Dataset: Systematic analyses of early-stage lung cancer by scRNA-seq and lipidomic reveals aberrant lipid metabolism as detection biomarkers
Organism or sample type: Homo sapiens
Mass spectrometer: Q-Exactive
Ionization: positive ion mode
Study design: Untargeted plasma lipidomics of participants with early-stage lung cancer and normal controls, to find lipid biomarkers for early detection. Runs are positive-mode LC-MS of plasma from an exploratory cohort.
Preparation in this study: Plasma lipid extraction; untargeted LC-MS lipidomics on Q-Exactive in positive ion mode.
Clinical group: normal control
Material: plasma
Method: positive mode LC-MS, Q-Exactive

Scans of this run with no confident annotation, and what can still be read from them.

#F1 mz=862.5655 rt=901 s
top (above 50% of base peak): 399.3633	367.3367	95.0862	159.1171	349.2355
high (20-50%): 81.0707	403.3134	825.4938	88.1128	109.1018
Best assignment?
Fragments with one fitting formula: 109.1018 C8H13+, 95.0862 C7H11+, 88.1128 C5H14N+, 81.0707 C6H9+.

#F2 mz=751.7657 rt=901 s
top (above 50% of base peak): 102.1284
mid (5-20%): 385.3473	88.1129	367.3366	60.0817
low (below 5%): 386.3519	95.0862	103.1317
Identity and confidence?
Fragments with one fitting formula: 102.1284 C6H16N+, 88.1129 C5H14N+, 60.0817 C3H10N+. Tentative formulas, best first: C48H99N2O3+ 0.18.

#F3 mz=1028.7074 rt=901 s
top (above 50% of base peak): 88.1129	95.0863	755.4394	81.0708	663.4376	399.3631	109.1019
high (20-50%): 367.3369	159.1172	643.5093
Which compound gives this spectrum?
Fragments with one fitting formula: 109.1019 C8H13+, 95.0863 C7H11+, 88.1129 C5H14N+, 81.0708 C6H9+.

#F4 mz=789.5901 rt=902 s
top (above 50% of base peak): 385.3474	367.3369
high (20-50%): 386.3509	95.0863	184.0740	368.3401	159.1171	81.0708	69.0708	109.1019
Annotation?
Fragments with one fitting formula: 109.1019 C8H13+, 95.0863 C7H11+, 81.0708 C6H9+, 69.0708 C5H9+.

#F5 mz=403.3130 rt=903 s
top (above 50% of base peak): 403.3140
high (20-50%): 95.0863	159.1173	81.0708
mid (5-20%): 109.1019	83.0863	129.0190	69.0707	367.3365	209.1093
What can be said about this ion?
Mass differences fit HCl to 367.3365. Fragments with one fitting formula: 109.1019 C8H13+, 95.0863 C7H11+, 83.0863 C6H11+, 81.0708 C6H9+, 69.0707 C5H9+. Tentative formulas, best first: C28H39N2+ 0.10.

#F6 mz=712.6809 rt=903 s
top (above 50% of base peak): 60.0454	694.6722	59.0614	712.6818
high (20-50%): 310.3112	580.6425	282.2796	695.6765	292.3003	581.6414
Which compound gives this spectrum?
Ion formula probably C44H90NO5+.
Peak formulas, by exact mass: 282.2796 C18H36NO+; 292.3003 C20H38N+; 310.3112 C20H40NO+; 580.6425 C39H82NO+ loss of C5H8O4; 694.6722 C44H88NO4+ loss of H2O; 712.6818 precursor

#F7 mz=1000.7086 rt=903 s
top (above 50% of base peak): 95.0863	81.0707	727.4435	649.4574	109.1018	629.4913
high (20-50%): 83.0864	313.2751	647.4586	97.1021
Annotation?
Fragments with one fitting formula: 109.1018 C8H13+, 97.1021 C7H13+, 95.0863 C7H11+, 83.0864 C6H11+, 81.0707 C6H9+.

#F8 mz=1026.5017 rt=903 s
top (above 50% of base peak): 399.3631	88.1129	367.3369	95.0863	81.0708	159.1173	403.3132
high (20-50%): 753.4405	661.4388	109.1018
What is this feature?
Fragments with one fitting formula: 109.1018 C8H13+, 95.0863 C7H11+, 88.1129 C5H14N+, 81.0708 C6H9+.

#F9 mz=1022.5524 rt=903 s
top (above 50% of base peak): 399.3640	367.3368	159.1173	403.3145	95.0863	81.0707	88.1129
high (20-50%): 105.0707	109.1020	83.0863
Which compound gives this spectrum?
Fragments with one fitting formula: 109.1020 C8H13+, 105.0707 C8H9+, 95.0863 C7H11+, 88.1129 C5H14N+, 83.0863 C6H11+, 81.0707 C6H9+.

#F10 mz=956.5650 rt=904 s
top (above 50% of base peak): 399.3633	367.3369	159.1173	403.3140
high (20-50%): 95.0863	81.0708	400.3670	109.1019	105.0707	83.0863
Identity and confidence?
Fragments with one fitting formula: 109.1019 C8H13+, 105.0707 C8H9+, 95.0863 C7H11+, 83.0863 C6H11+, 81.0708 C6H9+.

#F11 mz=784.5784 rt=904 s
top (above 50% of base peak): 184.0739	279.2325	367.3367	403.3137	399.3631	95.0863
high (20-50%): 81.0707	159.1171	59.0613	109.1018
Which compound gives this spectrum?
Fragments with one fitting formula: 109.1018 C8H13+, 95.0863 C7H11+, 81.0707 C6H9+, 59.0613 C2H7N2+.

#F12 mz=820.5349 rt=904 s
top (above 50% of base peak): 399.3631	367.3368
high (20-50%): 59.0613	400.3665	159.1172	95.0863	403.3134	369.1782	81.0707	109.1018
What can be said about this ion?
Fragments with one fitting formula: 109.1018 C8H13+, 95.0863 C7H11+, 81.0707 C6H9+, 59.0613 C2H7N2+.

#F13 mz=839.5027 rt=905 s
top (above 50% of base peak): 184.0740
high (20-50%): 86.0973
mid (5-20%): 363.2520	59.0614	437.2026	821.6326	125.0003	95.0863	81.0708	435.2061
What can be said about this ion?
Fragments with one fitting formula: 95.0863 C7H11+, 86.0973 C5H12N+, 81.0708 C6H9+, 59.0614 C2H7N2+.

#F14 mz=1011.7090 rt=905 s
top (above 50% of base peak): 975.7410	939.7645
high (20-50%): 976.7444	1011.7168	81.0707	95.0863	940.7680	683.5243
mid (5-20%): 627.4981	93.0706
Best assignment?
Mass differences fit HCl to 975.7410. Fragments with one fitting formula: 95.0863 C7H11+, 93.0706 C7H9+, 81.0707 C6H9+.

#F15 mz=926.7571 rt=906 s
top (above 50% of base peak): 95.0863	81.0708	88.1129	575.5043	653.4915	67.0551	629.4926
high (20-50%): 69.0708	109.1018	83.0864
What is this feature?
Ion formula probably C61H100NO5+. Another ion of the same compound would help confirm this.
Peak formulas, by exact mass: 67.0551 C5H7+; 69.0708 C5H9+; 81.0708 C6H9+; 83.0864 C6H11+; 88.1129 C5H14N+; 95.0863 C7H11+; 109.1018 C8H13+; 575.5043 C37H67O4+; 629.4926 C43H65O3+; 653.4915 C45H65O3+

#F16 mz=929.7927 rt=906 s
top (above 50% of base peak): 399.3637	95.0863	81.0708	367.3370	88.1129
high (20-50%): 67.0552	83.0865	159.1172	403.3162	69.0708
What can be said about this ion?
Ion formula probably C57H105N2O7+. Another ion of the same compound would help confirm this.
Peak formulas, by exact mass: 67.0552 C5H7+; 69.0708 C5H9+; 81.0708 C6H9+; 83.0865 C6H11+; 88.1129 C5H14N+; 95.0863 C7H11+; 159.1172 C12H15+

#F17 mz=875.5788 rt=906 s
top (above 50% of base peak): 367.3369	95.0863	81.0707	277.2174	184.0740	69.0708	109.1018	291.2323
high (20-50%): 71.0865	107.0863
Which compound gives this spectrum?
Fragments with one fitting formula: 109.1018 C8H13+, 107.0863 C8H11+, 95.0863 C7H11+, 81.0707 C6H9+, 71.0865 C5H11+, 69.0708 C5H9+.

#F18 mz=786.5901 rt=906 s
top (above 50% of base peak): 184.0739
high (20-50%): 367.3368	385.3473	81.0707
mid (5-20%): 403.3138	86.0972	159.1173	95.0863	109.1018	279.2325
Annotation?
Fragments with one fitting formula: 109.1018 C8H13+, 95.0863 C7H11+, 86.0972 C5H12N+, 81.0707 C6H9+.

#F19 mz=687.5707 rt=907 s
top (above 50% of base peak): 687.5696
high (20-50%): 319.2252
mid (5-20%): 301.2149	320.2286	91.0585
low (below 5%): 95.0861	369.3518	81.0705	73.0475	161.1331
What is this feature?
Likely the lipid CE 18:2;O (C45H76O3, [M+Na]+).
Peak formulas, by exact mass: 81.0705 C6H9+; 95.0861 C7H11+; 161.1331 C12H17+; 301.2149 C18H30NaO2+; 319.2252 C18H32NaO3+; 687.5696 precursor

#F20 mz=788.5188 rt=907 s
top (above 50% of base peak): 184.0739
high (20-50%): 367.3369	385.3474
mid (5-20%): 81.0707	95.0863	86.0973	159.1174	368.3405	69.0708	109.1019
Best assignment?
Fragments with one fitting formula: 109.1019 C8H13+, 95.0863 C7H11+, 86.0973 C5H12N+, 81.0707 C6H9+, 69.0708 C5H9+.

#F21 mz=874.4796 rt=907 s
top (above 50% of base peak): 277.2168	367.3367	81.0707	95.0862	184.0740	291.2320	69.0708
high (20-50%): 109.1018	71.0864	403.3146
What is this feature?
Fragments with one fitting formula: 109.1018 C8H13+, 95.0862 C7H11+, 81.0707 C6H9+, 71.0864 C5H11+, 69.0708 C5H9+.

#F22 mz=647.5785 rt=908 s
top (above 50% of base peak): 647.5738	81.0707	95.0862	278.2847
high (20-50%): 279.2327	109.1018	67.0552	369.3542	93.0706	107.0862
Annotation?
Fragments with one fitting formula: 109.1018 C8H13+, 107.0862 C8H11+, 95.0862 C7H11+, 93.0706 C7H9+, 81.0707 C6H9+, 67.0552 C5H7+.

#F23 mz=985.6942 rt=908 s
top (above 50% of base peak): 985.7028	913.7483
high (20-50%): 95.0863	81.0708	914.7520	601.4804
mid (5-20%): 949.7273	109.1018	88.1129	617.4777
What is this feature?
Mass differences fit HCl to 949.7273. Fragments with one fitting formula: 109.1018 C8H13+, 95.0863 C7H11+, 88.1129 C5H14N+, 81.0708 C6H9+.

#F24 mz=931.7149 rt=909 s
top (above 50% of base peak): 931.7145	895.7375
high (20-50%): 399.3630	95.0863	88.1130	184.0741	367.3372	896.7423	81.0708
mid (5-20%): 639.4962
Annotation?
Mass differences fit HCl to 895.7375. Fragments with one fitting formula: 95.0863 C7H11+, 88.1130 C5H14N+, 81.0708 C6H9+.

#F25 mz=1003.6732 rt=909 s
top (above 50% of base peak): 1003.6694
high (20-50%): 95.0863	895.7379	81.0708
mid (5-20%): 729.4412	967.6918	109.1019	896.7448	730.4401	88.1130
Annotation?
Fragments with one fitting formula: 109.1019 C8H13+, 95.0863 C7H11+, 88.1130 C5H14N+, 81.0708 C6H9+.

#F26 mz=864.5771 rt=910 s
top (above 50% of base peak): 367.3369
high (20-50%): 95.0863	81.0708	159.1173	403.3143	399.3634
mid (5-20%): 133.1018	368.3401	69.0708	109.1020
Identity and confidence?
Fragments with one fitting formula: 133.1018 C10H13+, 109.1020 C8H13+, 95.0863 C7H11+, 81.0708 C6H9+, 69.0708 C5H9+. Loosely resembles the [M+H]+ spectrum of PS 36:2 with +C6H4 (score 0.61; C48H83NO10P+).

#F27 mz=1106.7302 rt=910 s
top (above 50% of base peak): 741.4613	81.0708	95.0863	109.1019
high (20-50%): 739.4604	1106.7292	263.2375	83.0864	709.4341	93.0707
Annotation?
Fragments with one fitting formula: 109.1019 C8H13+, 95.0863 C7H11+, 93.0707 C7H9+, 83.0864 C6H11+, 81.0708 C6H9+.

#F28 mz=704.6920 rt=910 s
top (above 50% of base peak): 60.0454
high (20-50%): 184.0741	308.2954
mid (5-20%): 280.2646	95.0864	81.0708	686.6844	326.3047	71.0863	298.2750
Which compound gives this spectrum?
Tentatively the lipid Cer 46:2;O2 (C46H89NO3, [M+H]+).
Peak formulas, by exact mass: 60.0454 C2H6NO+; 71.0863 C5H11+; 81.0708 C6H9+; 95.0864 C7H11+; 280.2646 C18H34NO+; 298.2750 C18H36NO2+; 308.2954 C20H38NO+; 326.3047 C20H40NO2+; 686.6844 C46H88NO2+ loss of H2O

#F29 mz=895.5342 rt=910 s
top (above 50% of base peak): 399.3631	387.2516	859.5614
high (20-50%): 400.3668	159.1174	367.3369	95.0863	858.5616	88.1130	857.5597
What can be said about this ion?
Mass differences fit HCl to 859.5614. Fragments with one fitting formula: 95.0863 C7H11+, 88.1130 C5H14N+.

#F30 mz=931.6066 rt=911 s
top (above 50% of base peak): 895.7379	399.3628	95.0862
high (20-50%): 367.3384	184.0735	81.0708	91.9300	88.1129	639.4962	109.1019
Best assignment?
Fragments with one fitting formula: 109.1019 C8H13+, 95.0862 C7H11+, 88.1129 C5H14N+, 81.0708 C6H9+.

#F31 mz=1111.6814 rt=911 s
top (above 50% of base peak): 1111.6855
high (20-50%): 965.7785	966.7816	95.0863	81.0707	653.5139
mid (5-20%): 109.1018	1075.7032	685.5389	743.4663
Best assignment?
Fragments with one fitting formula: 109.1018 C8H13+, 95.0863 C7H11+, 81.0707 C6H9+.

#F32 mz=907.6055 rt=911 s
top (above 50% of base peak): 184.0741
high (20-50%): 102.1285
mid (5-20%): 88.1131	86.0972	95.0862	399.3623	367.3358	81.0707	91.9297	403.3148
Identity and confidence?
Fragments with one fitting formula: 102.1285 C6H16N+, 95.0862 C7H11+, 88.1131 C5H14N+, 86.0972 C5H12N+, 81.0707 C6H9+.

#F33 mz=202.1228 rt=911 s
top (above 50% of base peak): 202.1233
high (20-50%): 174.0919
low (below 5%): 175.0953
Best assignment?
[M+H]+ of C13H15NO; best candidate, uncertain: 6-ethoxy-2,4-dimethylquinoline, CCOc1ccc2nc(C)cc(C)c2c1. Likely class: Quinolines and derivatives.
Peak formulas, by exact mass: 174.0919 C11H12NO+ loss of C2H4; 202.1233 precursor
Candidates for C13H15NO [M+H]+, with the chance of each: 6-ethoxy-2,4-dimethylquinoline, CCOc1ccc2nc(C)cc(C)c2c1 0.67; not listed 0.33

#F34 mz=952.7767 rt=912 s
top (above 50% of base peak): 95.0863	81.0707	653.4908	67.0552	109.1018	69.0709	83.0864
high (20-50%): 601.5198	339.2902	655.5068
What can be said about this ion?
Fragments with one fitting formula: 109.1018 C8H13+, 95.0863 C7H11+, 83.0864 C6H11+, 81.0707 C6H9+, 69.0709 C5H9+, 67.0552 C5H7+.
